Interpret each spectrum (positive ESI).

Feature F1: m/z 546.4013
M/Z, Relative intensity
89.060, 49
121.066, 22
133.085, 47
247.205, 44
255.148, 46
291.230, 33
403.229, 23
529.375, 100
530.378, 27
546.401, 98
C29H56NO8+; most likely C29H52O8 as [M+NH4]+. No structure assigned. Likely class: Phenol ethers. RT 6.4 min.
Ranked candidates for C29H52O8 [M+NH4]+: CCCCCCCCCc1ccc(OCCOCCOCCOCCOCCOCCOCCO)cc1 (0.43); CCCCCCCCCc1ccccc1OCCOCCOCCOCCOCCOCCOCCO (0.05); not listed (0.52)
Fragment ions: 247.205 C17H27O+; 291.230 C19H31O2+; 403.229 C20H35O8+ (loss of C9H21N); 529.375 C29H53O8+ (loss of NH3); 546.401 C29H56NO8+ (precursor)

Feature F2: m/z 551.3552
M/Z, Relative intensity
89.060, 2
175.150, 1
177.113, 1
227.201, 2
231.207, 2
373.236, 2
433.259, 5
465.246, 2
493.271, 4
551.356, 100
C29H52NaO8+; most likely C29H52O8 as [M+Na]+. No structure assigned. This ion alone may not settle the call. RT 6.4 min.
Fragment ions: 227.201 C14H27O2+; 373.236 C21H34NaO4+ (loss of C8H18O4); 465.246 C23H38NaO8+ (loss of C6H14); 551.356 C29H52NaO8+ (precursor)

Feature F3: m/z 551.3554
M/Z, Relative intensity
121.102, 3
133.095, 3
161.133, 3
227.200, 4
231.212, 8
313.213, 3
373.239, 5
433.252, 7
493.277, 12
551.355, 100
Ion formula probably C29H52NaO8+. This ion alone may not settle the call. RT 6.4 min.
Fragment ions: 121.102 C9H13+; 161.133 C12H17+; 227.200 C14H27O2+; 231.212 C17H27+; 313.213 C19H30NaO2+; 433.252 C23H38NaO6+ (loss of C6H14O2); 493.277 C25H42NaO8+ (loss of C4H10); 551.355 C29H52NaO8+ (precursor)

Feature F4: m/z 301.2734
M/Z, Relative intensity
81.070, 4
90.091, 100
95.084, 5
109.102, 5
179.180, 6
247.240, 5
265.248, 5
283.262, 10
Ion formula probably C18H37O3+. This scan alone may not settle the call. RT 6.5 min.

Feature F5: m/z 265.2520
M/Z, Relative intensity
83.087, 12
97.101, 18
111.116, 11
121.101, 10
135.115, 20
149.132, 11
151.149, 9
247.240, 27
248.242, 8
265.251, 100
Composition C18H33O+; not identified further. Likely class: Fatty Acyls. RT 6.5 min.
Fragment ions: 97.101 C7H13+ (loss of C11H20O); 111.116 C8H15+ (loss of C10H18O); 121.101 C9H13+ (loss of C9H20O); 149.132 C11H17+ (loss of C7H16O); 151.149 C11H19+ (loss of C7H14O); 247.240 C18H31+ (loss of H2O); 265.251 C18H33O+ (precursor)

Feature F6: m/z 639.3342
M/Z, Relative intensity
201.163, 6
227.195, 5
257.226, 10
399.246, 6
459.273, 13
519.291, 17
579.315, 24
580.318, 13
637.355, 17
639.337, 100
Ion formula probably C31H52NaO12+. This scan alone may not settle the call. RT 6.5 min.
Fragment ions: 201.163 C15H21+; 257.226 C19H29+; 399.246 C23H36NaO4+; 459.273 C25H40NaO6+ (loss of C6H12O6); 639.337 C31H52NaO12+ (precursor)

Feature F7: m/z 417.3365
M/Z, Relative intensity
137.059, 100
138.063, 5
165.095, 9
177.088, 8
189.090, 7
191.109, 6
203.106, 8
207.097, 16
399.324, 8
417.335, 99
C27H45O3+; most likely C27H44O3 as [M+H]+. No structure assigned. RT 6.5 min.
Fragment ions: 137.059 C8H9O2+; 189.090 C12H13O2+; 203.106 C13H15O2+; 399.324 C27H43O2+ (loss of H2O); 417.335 C27H45O3+ (precursor)

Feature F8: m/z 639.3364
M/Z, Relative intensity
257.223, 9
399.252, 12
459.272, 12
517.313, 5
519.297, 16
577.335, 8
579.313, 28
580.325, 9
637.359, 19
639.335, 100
Ion formula probably C31H52NaO12+. This scan alone may not settle the call. RT 6.5 min.
Fragment ions: 399.252 C23H36NaO4+; 459.272 C25H40NaO6+ (loss of C6H12O6); 519.297 C29H43O8+ (loss of C2H9NaO4); 577.335 C30H50NaO9+ (loss of CH2O3); 579.313 C29H48NaO10+ (loss of C2H4O2); 639.335 C31H52NaO12+ (precursor)

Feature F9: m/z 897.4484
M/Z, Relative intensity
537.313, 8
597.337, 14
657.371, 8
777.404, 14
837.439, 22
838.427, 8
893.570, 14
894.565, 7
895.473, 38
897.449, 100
Ion formula probably C43H70NaO18+. This scan alone may not settle the call. RT 6.5 min.
Fragment ions: 537.313 C31H46NaO6+; 597.337 C33H50NaO8+; 657.371 C30H57O15+; 897.449 C43H70NaO18+ (precursor)

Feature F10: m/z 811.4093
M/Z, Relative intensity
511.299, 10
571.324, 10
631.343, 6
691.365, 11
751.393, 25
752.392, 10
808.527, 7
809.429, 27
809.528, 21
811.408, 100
Ion formula probably C39H64NaO16+. This scan alone may not settle the call. RT 6.5 min.
Fragment ions: 511.299 C29H44NaO6+; 571.324 C31H48NaO8+; 631.343 C33H52NaO10+ (loss of C6H12O6); 751.393 C39H59O14+ (loss of H5NaO2); 811.408 C39H64NaO16+ (precursor)

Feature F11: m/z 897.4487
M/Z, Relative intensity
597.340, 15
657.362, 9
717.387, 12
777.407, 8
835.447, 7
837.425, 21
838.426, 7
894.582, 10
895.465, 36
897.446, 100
Ion formula probably C43H70NaO18+. This ion alone may not settle the call. RT 6.5 min.
Fragment ions: 777.407 C41H61O14+ (loss of C2H9NaO4); 835.447 C42H68NaO15+ (loss of CH2O3); 897.446 C43H70NaO18+ (precursor)

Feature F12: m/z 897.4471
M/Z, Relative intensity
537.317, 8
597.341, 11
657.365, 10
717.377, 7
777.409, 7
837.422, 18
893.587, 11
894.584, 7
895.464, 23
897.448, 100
Ion formula probably C43H70NaO18+. This ion alone may not settle the call. RT 6.5 min.
Fragment ions: 537.317 C31H46NaO6+; 717.377 C37H58NaO12+ (loss of C6H12O6); 777.409 C41H61O14+ (loss of C2H9NaO4); 837.422 C41H66NaO16+ (loss of C2H4O2); 897.448 C43H70NaO18+ (precursor)

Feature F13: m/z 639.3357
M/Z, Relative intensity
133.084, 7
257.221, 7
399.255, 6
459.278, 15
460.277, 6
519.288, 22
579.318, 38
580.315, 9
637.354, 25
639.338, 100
Ion formula probably C31H52NaO12+. This scan alone may not settle the call. RT 6.5 min.
Fragment ions: 133.084 C6H13O3+; 399.255 C18H39O9+; 459.278 C20H43O11+ (loss of C11H9NaO); 519.288 C27H44NaO8+ (loss of C4H8O4); 579.318 C31H47O10+ (loss of H5NaO2); 639.338 C31H52NaO12+ (precursor)

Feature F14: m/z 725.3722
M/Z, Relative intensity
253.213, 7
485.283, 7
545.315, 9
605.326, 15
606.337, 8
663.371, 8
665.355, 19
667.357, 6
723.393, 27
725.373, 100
Ion formula probably C35H58NaO14+. This scan alone may not settle the call. RT 6.6 min.
Fragment ions: 253.213 C14H30NaO2+; 485.283 C27H42NaO6+; 545.315 C24H49O13+ (loss of C11H9NaO); 663.371 C34H56NaO11+ (loss of CH2O3); 665.355 C35H53O12+ (loss of H5NaO2); 725.373 C35H58NaO14+ (precursor)

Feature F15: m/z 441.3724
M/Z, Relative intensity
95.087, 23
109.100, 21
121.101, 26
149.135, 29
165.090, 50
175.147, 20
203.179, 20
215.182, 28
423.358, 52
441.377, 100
Low-mass fragments fit 121.101 C9H13+. No confident formula. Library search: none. RT 6.6 min.

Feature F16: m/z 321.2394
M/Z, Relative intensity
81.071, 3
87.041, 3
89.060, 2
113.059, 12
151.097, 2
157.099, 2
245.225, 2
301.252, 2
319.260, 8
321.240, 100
Ion formula probably C20H33O3+. This scan alone may not settle the call. RT 6.6 min.

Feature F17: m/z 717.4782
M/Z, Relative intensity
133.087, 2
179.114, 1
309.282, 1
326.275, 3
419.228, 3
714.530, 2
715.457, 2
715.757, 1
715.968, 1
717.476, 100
Ion formula probably C38H69O12+. This scan alone may not settle the call. RT 6.7 min.

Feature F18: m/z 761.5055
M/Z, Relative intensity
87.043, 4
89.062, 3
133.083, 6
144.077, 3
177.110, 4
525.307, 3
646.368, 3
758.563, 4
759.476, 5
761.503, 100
Low-mass fragments fit 87.043 C4H7O2+. No confident formula. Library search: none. RT 6.7 min.

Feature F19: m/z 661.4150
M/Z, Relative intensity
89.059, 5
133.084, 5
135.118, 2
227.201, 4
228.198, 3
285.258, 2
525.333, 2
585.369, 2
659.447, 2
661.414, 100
Ion formula probably C34H61O12+. This scan alone may not settle the call. RT 6.7 min.

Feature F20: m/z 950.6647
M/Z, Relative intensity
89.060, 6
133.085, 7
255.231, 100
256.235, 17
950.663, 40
Likely CCCCCCCCCCCCCC(=O)OCCOCCOCCOCCOCCOCCOCCOCCOCCOCCOCCOCCOCCOCCOCCOCCO or a close isomer (C46H92O18, [M+NH4]+). Likely class: Fatty Acyls. RT 6.8 min.
Ranked candidates for C46H92O18 [M+NH4]+: CCCCCCCCCCCCCC(=O)OCCOCCOCCOCCOCCOCCOCCOCCOCCOCCOCCOCCOCCOCCOCCOCCO (0.74); not listed (0.26)
Fragment ions: 89.060 C4H9O2+; 133.085 C6H13O3+; 255.231 C16H31O2+; 950.663 C46H96NO18+ (precursor)

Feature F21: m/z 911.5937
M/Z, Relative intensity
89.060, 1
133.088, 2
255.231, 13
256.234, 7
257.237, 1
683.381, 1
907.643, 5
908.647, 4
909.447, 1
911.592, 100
Likely CCCCCCCCCCCCCC(=O)OCCOCCOCCOCCOCCOCCOCCOCCOCCOCCOCCOCCOCCOCCOCCO or a close isomer (C44H88O17, [M+Na]+). RT 6.8 min.

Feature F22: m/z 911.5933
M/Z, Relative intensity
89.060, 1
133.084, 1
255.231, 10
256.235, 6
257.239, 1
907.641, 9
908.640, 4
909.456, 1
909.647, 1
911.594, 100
Likely CCCCCCCCCCCCCC(=O)OCCOCCOCCOCCOCCOCCOCCOCCOCCOCCOCCOCCOCCOCCOCCO or a close isomer (C44H88O17, [M+Na]+). RT 6.8 min.

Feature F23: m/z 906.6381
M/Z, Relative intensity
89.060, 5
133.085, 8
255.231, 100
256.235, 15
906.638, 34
Likely CCCCCCCCCCCCCC(=O)OCCOCCOCCOCCOCCOCCOCCOCCOCCOCCOCCOCCOCCOCCOCCO or a close isomer (C44H88O17, [M+NH4]+). Likely class: Fatty Acyls. RT 6.8 min.
Ranked candidates for C44H88O17 [M+NH4]+: CCCCCCCCCCCCCC(=O)OCCOCCOCCOCCOCCOCCOCCOCCOCCOCCOCCOCCOCCOCCOCCO (0.78); not listed (0.22)
Fragment ions: 89.060 C4H9O2+; 133.085 C6H13O3+; 255.231 C16H31O2+; 906.638 C44H92NO17+ (precursor)

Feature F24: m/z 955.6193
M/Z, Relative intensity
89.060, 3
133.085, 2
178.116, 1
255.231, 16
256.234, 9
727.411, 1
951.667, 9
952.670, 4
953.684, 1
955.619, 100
Composition C46H92NaO18+; not identified further. This ion alone may not settle the call. RT 6.8 min.

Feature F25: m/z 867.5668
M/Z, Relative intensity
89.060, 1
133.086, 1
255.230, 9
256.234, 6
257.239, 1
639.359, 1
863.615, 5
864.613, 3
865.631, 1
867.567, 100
Ion formula probably C42H84NaO16+. This ion alone may not settle the call. RT 6.8 min.

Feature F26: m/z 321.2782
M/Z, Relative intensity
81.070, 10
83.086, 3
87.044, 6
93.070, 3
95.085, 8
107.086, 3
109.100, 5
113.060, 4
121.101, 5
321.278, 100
A weak lead: FA 21:3, C21H36O2, [M+H]+. RT 6.8 min.
Fragment ions: 81.070 C6H9+; 83.086 C6H11+; 87.044 C4H7O2+; 93.070 C7H9+; 95.085 C7H11+; 107.086 C8H11+; 109.100 C8H13+; 113.060 C6H9O2+; 121.101 C9H13+; 321.278 C21H37O2+ (precursor)

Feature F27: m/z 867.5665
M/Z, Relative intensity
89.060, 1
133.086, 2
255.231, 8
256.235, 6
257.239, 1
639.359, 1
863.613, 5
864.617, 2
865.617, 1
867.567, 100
Ion formula probably C42H84NaO16+. This ion alone may not settle the call. RT 6.8 min.

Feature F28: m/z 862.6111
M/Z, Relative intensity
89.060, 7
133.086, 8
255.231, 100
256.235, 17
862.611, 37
Likely CCCCCCCCCCCCCC(=O)OCCOCCOCCOCCOCCOCCOCCOCCOCCOCCOCCOCCOCCOCCO or a close isomer (C42H84O16, [M+NH4]+). Likely class: Fatty Acyls. RT 6.8 min.
Ranked candidates for C42H84O16 [M+NH4]+: CCCCCCCCCCCCCC(=O)OCCOCCOCCOCCOCCOCCOCCOCCOCCOCCOCCOCCOCCOCCO (0.78); not listed (0.22)
Fragment ions: 89.060 C4H9O2+; 133.086 C6H13O3+; 255.231 C16H31O2+; 862.611 C42H88NO16+ (precursor)

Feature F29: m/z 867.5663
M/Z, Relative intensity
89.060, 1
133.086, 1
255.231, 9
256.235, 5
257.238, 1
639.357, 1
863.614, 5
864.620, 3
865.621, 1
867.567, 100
Ion formula probably C42H84NaO16+. This ion alone may not settle the call. RT 6.8 min.

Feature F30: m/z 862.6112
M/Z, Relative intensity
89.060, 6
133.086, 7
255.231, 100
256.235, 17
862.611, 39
Likely CCCCCCCCCCCCCC(=O)OCCOCCOCCOCCOCCOCCOCCOCCOCCOCCOCCOCCOCCOCCO or a close isomer (C42H84O16, [M+NH4]+). Likely class: Fatty Acyls. RT 6.8 min.
Ranked candidates for C42H84O16 [M+NH4]+: CCCCCCCCCCCCCC(=O)OCCOCCOCCOCCOCCOCCOCCOCCOCCOCCOCCOCCOCCOCCO (0.78); not listed (0.22)
Fragment ions: 89.060 C4H9O2+; 133.086 C6H13O3+; 255.231 C16H31O2+; 862.611 C42H88NO16+ (precursor)

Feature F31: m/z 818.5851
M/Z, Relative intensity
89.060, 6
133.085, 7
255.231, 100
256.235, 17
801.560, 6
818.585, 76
Likely CCCCCCCCCCCCCC(=O)OCCOCCOCCOCCOCCOCCOCCOCCOCCOCCOCCOCCOCCO or a close isomer (C40H80O15, [M+NH4]+). Likely class: Fatty Acyls. RT 6.8 min.
Ranked candidates for C40H80O15 [M+NH4]+: CCCCCCCCCCCCCC(=O)OCCOCCOCCOCCOCCOCCOCCOCCOCCOCCOCCOCCOCCO (0.78); not listed (0.22)
Fragment ions: 89.060 C4H9O2+; 133.085 C6H13O3+; 255.231 C16H31O2+; 801.560 C40H81O15+ (loss of NH3); 818.585 C40H84NO15+ (precursor)

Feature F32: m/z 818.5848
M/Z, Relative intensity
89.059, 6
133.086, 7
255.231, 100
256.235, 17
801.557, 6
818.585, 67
Likely CCCCCCCCCCCCCC(=O)OCCOCCOCCOCCOCCOCCOCCOCCOCCOCCOCCOCCOCCO or a close isomer (C40H80O15, [M+NH4]+). Likely class: Fatty Acyls. RT 6.8 min.
Ranked candidates for C40H80O15 [M+NH4]+: CCCCCCCCCCCCCC(=O)OCCOCCOCCOCCOCCOCCOCCOCCOCCOCCOCCOCCOCCO (0.78); not listed (0.22)
Fragment ions: 89.059 C4H9O2+; 133.086 C6H13O3+; 255.231 C16H31O2+; 801.557 C40H81O15+ (loss of NH3); 818.585 C40H84NO15+ (precursor)

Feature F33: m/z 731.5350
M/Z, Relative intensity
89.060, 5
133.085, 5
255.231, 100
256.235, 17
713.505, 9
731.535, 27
Ion formula probably C37H77O13+. The selected precursor is its M+2 isotope peak. RT 6.8 min.

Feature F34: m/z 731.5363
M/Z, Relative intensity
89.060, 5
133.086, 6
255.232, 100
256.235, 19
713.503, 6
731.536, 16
Ion formula probably C37H77O13+. The selected precursor is its M+2 isotope peak. RT 6.9 min.

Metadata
Organism or sample type: Homo sapiens
Acquired on: maXis
Study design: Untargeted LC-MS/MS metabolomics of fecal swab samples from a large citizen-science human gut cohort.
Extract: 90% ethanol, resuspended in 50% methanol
Clinical group: unhealthy (not otherwise specified)
Material: feces
Study: AmericanGut3K dataset
Repository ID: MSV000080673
